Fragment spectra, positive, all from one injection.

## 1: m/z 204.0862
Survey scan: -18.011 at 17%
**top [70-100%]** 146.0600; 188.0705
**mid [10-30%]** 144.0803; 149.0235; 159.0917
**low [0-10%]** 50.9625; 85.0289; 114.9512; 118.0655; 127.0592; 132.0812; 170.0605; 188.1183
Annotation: Ion formula probably C8H14NO5+. Another ion of the same compound would help confirm this. Much of the strong signal is not assigned to this ion. It comes off at 5.8 min. CE 35.

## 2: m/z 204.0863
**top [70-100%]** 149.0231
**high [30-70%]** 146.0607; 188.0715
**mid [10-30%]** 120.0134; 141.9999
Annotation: Ion formula probably C8H14NO5+. Another ion of the same compound would help confirm this. Much of the strong signal is not assigned to this ion. The spectrum may be mixed. It comes off at 6.4 min. CE 35.

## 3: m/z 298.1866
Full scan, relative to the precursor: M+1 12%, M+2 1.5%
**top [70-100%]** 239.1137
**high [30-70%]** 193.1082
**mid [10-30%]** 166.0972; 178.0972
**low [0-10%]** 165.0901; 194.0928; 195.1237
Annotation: Ion formula probably C13H24N5O3+. Likely class: Carboxylic acids and derivatives. (p = 0.76). It comes off at 10.9 min. CE 35.
Possible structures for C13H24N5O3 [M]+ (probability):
  Diphthamide, C[N+](C)(C)C(CCc1nc(CC(N)C(=O)O)c[nH]1)C(N)=O: 26%
  not listed: 74%

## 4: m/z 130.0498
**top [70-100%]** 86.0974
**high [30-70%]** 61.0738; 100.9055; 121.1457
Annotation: Ion formula probably C5H8NO3+. Much of the strong signal is not assigned to this ion. The spectrum may be mixed. It comes off at 19.8 min. CE 35.

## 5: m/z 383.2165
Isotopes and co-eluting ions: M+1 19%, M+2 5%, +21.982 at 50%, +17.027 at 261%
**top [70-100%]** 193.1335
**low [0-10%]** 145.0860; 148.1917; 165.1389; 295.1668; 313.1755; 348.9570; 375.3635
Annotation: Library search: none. Ranked ion formulas (unconfirmed): C19H31N2O6+ (score 0.64, explains 66%). The first would be C19H30N2O6 as [M+H]+. It comes off at 22.9 min. CE 35.

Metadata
Organism or sample type: Mus musculus
Instrument: Thermo Q Exactive Orbitrap
Study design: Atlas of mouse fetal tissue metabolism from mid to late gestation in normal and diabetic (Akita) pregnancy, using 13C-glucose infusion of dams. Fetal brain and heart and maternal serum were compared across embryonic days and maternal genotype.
Health: diabetic pregnancy (hyperglycemic)
Genotype: Akita diabetic dam
Material: fetal brain
Treatment: 13C-glucose infusion of dam for 3 hours
Time: embryonic day 18
Data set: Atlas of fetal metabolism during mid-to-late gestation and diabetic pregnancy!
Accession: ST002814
